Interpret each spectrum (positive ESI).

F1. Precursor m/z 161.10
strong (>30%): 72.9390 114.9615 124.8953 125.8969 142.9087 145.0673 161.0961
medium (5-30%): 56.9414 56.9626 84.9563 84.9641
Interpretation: Likely inorganic or metal-containing ion. This scan alone may not settle the call. RT = 123 s

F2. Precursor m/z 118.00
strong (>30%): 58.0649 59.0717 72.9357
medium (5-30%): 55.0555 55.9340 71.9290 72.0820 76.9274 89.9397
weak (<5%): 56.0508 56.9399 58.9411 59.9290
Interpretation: Likely inorganic or metal-containing ion. RT = 125 s

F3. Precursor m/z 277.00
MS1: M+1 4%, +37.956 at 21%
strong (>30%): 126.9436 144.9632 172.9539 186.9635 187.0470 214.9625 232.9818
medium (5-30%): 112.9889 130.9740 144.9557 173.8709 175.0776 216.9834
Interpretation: Likely inorganic or metal-containing ion. This scan alone may not settle the call. RT = 123 s

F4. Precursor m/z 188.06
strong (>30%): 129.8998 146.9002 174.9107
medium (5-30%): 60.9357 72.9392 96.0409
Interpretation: Likely inorganic or metal-containing ion. This scan alone may not settle the call. RT = 124 s

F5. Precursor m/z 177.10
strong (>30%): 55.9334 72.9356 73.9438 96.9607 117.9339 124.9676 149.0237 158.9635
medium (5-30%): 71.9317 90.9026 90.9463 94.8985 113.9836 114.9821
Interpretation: Likely inorganic or metal-containing ion. RT = 123 s

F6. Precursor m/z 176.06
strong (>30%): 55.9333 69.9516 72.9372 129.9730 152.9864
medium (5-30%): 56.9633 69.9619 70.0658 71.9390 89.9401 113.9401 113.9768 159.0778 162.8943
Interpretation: Likely inorganic or metal-containing ion. RT = 124 s

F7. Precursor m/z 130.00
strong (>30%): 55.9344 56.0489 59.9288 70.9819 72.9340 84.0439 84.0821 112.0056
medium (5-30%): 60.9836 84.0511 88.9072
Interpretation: Likely inorganic or metal-containing ion. This scan alone may not settle the call. RT = 123 s

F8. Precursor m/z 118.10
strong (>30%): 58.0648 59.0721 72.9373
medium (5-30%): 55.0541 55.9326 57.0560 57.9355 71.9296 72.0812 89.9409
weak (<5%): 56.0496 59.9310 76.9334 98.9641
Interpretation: Unknown. RT = 122 s

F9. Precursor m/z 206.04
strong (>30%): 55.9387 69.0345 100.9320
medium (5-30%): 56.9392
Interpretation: Likely inorganic or metal-containing ion. This scan alone may not settle the call. RT = 122 s

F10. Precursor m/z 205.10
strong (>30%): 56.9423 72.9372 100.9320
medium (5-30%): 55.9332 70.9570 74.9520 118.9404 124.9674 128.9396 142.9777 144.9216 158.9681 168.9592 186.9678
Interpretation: Likely inorganic or metal-containing ion. RT = 123 s

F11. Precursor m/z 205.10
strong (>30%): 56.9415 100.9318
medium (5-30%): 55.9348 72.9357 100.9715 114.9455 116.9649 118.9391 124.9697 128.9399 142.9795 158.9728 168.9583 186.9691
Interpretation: Likely inorganic or metal-containing ion. RT = 125 s

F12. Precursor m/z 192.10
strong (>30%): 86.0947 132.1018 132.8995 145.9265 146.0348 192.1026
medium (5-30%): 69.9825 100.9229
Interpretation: Likely inorganic or metal-containing ion. This scan alone may not settle the call. RT = 124 s

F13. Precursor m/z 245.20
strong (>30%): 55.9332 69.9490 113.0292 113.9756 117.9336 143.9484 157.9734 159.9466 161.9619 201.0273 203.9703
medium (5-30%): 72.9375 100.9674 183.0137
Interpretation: Likely inorganic or metal-containing ion. This scan alone may not settle the call. RT = 123 s

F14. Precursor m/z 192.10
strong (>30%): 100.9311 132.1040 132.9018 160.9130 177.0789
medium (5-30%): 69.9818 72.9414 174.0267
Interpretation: Likely inorganic or metal-containing ion. This scan alone may not settle the call. The spectrum may be mixed. RT = 122 s

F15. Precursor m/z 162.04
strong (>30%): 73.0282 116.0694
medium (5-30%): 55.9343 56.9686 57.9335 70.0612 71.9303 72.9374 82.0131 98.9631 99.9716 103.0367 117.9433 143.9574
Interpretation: Unassigned. RT = 124 s

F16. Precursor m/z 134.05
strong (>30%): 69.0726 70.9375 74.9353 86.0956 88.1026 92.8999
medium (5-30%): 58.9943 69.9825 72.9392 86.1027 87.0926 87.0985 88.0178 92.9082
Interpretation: Likely inorganic or metal-containing ion. This scan alone may not settle the call. RT = 124 s

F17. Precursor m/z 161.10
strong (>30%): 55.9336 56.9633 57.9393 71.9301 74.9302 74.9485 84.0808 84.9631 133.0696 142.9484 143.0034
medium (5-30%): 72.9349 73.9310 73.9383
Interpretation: Likely inorganic or metal-containing ion. This scan alone may not settle the call. The spectrum may be mixed. RT = 125 s

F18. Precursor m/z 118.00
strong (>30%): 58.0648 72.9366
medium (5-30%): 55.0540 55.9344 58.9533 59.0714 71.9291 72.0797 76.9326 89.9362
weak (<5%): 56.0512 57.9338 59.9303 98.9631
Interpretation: Likely inorganic or metal-containing ion. RT = 123 s

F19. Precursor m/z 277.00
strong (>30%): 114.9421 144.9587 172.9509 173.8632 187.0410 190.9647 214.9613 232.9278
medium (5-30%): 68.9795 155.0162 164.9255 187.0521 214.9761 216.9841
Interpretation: Likely inorganic or metal-containing ion. This scan alone may not settle the call. RT = 125 s

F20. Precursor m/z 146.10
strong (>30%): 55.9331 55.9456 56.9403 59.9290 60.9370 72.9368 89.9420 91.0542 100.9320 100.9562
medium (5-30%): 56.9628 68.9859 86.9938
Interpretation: Likely inorganic or metal-containing ion. RT = 125 s

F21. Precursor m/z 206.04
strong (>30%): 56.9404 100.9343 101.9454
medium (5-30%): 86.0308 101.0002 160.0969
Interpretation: Likely inorganic or metal-containing ion. This scan alone may not settle the call. RT = 124 s

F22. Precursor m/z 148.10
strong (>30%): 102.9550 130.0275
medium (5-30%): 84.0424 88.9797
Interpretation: Likely inorganic or metal-containing ion. This scan alone may not settle the call. RT = 122 s

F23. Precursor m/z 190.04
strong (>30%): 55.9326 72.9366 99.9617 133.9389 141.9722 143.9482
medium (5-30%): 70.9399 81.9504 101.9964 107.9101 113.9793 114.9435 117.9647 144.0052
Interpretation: Likely inorganic or metal-containing ion. This scan alone may not settle the call. RT = 124 s

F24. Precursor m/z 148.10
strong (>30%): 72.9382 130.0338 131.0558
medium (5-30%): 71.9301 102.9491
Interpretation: Likely inorganic or metal-containing ion. This scan alone may not settle the call. RT = 124 s

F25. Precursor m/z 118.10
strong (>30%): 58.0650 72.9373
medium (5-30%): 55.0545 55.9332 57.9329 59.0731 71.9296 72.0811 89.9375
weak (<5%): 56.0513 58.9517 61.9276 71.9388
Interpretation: No confident match or formula. RT = 125 s

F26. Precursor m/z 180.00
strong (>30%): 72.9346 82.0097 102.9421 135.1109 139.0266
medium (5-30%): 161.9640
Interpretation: Likely inorganic or metal-containing ion. This scan alone may not settle the call. RT = 123 s

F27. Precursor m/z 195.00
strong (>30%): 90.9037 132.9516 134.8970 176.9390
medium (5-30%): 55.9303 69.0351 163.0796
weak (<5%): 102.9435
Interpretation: Likely inorganic or metal-containing ion. RT = 123 s

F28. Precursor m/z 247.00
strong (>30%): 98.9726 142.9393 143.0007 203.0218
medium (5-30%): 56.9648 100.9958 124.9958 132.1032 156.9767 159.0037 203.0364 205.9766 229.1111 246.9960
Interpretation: Likely inorganic or metal-containing ion. This scan alone may not settle the call. RT = 124 s

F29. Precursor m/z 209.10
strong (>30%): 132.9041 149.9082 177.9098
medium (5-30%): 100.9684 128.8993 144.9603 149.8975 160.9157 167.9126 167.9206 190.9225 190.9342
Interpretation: Likely inorganic or metal-containing ion. RT = 123 s

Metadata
Source: Mus musculus
MS platform: ABI Sciex 5600 TripleTOF
Study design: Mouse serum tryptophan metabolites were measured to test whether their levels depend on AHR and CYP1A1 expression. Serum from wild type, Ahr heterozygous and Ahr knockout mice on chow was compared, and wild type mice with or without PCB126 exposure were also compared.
Sample: treatment: untreated control; material: serum; genotype: wild type; chromatography: Reversed phase; ACQUITY UPLC BEH C18 (100 x 2.1mm,1.7um)
Title: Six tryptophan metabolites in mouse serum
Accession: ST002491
